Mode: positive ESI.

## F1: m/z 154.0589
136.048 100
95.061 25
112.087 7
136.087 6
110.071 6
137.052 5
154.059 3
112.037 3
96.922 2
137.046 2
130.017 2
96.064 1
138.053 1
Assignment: Likely Creatine, CN(CC(=O)O)C(=N)N (C4H9N3O2, [M+Na]+). Likely class: Carboxylic acids and derivatives. This ion alone may not settle the call. Observed at 0.3 min.
Peaks: m/z 154.059 precursor | m/z 136.048 C4H7N3NaO+ (H2O lost)

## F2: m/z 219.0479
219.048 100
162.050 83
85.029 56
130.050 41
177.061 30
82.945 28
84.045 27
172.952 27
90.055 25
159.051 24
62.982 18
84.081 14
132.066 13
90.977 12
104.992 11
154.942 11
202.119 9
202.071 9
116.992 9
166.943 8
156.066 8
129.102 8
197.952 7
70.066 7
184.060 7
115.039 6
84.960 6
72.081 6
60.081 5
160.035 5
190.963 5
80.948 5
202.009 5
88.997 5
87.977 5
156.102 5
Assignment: Fragments with one fitting formula: 84.045 C4H6NO+. Often a marker: 84.045 (glutamate or glutamine fragment); isomers are possible. Observed at 0.3 min.

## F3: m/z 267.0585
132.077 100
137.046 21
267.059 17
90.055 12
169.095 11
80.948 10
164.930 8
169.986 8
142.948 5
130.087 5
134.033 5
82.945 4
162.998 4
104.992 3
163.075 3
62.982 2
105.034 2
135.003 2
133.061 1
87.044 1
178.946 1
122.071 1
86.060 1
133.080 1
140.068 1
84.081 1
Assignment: Fragments with one fitting formula: 137.046 C5H5N4O+, 90.055 C3H8NO2+. Observed at 0.3 min.

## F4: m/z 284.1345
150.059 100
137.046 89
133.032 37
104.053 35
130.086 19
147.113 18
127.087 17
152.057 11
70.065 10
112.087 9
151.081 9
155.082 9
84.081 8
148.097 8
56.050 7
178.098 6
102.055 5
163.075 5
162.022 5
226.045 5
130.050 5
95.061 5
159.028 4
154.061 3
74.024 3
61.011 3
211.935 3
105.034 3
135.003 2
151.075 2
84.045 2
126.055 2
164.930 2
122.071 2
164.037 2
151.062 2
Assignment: Fragments with one fitting formula: 155.082 C7H11N2O2+, 148.097 C6H14NO3+, 147.113 C6H15N2O2+, 137.046 C5H5N4O+, 130.086 C6H12NO2+, 127.087 C6H11N2O+, 112.087 C5H10N3+, 102.055 C4H8NO2+, 84.081 C5H10N+, 70.065 C4H8N+. Observed at 0.3 min.

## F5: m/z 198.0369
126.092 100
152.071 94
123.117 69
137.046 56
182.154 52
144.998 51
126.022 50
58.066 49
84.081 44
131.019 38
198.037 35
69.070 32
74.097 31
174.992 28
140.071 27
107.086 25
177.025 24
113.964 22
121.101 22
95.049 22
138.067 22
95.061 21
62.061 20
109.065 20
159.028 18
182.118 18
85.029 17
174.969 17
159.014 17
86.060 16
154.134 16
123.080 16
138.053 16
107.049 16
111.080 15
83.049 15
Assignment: Fragments with one fitting formula: 137.046 C5H5N4O+, 86.060 C4H8NO+, 85.029 C4H5O2+, 62.061 C2H8NO+, 58.066 C3H8N+. Observed at 0.3 min.

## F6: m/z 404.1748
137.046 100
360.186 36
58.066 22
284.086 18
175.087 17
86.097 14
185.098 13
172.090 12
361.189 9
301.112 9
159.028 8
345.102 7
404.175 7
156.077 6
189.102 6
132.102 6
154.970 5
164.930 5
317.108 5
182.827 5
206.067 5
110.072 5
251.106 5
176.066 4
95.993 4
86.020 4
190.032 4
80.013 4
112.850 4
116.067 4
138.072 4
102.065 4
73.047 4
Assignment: Precursor loses CO2 to 360.186. Fragments with one fitting formula: 156.077 C6H10N3O2+, 137.046 C5H5N4O+, 132.102 C6H14NO2+, 86.097 C5H12N+, 58.066 C3H8N+. Observed at 0.4 min.

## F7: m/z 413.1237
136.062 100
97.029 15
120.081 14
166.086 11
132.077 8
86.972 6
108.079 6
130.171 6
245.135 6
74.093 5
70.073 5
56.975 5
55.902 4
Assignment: Ion C15H21N6O6S+, likely [M+H]+ of C15H20N6O6S; structure open. Likely class: 5'-deoxyribonucleosides. A better scan would help confirm this. Observed at 0.5 min.
Peaks: m/z 245.135 C8H17N6O3+ (C7H4O3S lost) | m/z 166.086 C9H12NO2+ | m/z 136.062 C5H6N5+ | m/z 132.077 C4H10N3O2+ | m/z 120.081 C8H10N+ | m/z 97.029 C5H5O2+
Chance of each structure for C15H20N6O6S [M+H]+: CC(=O)NC(CSCC1OC(n2cnc3c(N)ncnc32)C(O)C1O)C(=O)O (in silico) 19% | other 81%

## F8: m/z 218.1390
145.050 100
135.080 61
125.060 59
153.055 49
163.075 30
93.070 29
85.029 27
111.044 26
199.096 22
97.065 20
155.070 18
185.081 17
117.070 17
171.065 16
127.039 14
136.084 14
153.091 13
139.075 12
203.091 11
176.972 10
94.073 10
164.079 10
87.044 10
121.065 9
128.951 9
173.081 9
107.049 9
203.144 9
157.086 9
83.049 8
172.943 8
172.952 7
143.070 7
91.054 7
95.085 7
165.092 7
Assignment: Fragments with one fitting formula: 157.086 C8H13O3+, 145.050 C6H9O4+, 143.070 C7H11O3+, 97.065 C6H9O+, 95.085 C7H11+, 87.044 C4H7O2+, 85.029 C4H5O2+, 83.049 C5H7O+. Observed at 1.2 min.

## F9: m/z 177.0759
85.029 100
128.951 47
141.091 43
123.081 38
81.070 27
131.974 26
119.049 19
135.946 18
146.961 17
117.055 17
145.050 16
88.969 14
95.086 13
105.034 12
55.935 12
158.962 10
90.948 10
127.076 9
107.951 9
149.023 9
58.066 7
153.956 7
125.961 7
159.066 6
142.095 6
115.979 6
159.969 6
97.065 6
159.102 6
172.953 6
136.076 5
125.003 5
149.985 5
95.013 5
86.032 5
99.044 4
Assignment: Ion C7H13O5+, likely [M+H]+ of C7H12O5; structure open. Some main peaks are unassigned, so the spectrum may be mixed. Observed at 1.3 min.

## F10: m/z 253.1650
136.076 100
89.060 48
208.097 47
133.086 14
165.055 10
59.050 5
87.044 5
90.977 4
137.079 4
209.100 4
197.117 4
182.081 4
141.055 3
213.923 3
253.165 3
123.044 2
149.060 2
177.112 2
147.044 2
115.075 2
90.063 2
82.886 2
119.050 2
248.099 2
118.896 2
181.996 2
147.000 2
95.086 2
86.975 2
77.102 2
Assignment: The ion is C11H25O6+. A better scan would help confirm this. Some main peaks are unassigned, so the spectrum may be mixed. Observed at 1.8 min.

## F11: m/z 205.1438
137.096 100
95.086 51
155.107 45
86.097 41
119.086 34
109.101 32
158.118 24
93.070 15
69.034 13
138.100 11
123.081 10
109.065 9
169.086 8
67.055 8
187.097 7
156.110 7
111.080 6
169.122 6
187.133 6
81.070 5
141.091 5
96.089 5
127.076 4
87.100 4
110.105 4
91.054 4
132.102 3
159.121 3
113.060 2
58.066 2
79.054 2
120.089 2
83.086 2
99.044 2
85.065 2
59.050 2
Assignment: Fragments with one fitting formula: 158.118 C8H16NO2+, 86.097 C5H12N+. Often a marker: 86.097 (leucine or isoleucine immonium); isomers are possible. Observed at 2.5 min.

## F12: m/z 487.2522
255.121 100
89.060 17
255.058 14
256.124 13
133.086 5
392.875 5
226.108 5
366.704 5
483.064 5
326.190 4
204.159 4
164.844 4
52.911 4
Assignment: [2M+Na]+ of C11H20O5; best candidate, uncertain: neopentyl glycol adipate, CC(C)(CO)COC(=O)CCCCC(=O)O. Likely class: Hydroxy acids and derivatives. This ion alone may not settle the call. Observed at 2.9 min.
Peaks: m/z 255.121 C11H20NaO5+ | m/z 133.086 C6H13O3+ | m/z 89.060 C4H9O2+

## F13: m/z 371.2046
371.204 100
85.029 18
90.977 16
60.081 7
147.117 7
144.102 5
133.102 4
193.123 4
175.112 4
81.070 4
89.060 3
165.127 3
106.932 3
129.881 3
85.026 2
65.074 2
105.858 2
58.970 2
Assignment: Fragments with one fitting formula: 165.127 C11H17O+, 147.117 C11H15+, 144.102 C7H14NO2+, 133.102 C10H13+, 89.060 C4H9O2+, 85.029 C4H5O2+, 81.070 C6H9+, 60.081 C3H10N+. Often a marker: 89.060 (polyethylene glycol unit), 85.029 (the acylcarnitine marker); isomers are possible. Observed at 3.1 min.

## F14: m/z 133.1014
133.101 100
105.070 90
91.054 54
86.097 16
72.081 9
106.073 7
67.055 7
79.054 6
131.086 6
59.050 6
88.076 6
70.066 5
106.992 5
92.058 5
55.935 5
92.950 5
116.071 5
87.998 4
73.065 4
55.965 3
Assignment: Precursor loses C2H4 to 105.070, C3H6 to 91.054. Fragments with one fitting formula: 131.086 C10H11+, 105.070 C8H9+, 91.054 C7H7+, 79.054 C6H7+, 67.055 C5H7+. Often a marker: 91.054 (benzyl or tropylium); isomers are possible. Observed at 3.2 min.

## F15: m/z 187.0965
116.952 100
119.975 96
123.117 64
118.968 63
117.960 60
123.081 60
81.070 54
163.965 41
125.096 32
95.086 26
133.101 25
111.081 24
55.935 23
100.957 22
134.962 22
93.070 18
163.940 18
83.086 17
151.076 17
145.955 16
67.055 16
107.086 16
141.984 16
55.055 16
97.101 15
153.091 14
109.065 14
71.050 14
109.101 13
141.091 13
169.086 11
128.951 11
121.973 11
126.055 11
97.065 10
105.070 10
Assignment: Tentative composition C9H15O4+. Some main peaks are unassigned, so the spectrum may be mixed. Observed at 3.3 min.

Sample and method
Sample origin: Mus musculus
MS platform: Q Exactive
Sample: material: serum; method: C18 positive mode DDA Q Exactive
Project: Maternal Infant Mouse Antibiotics
MassIVE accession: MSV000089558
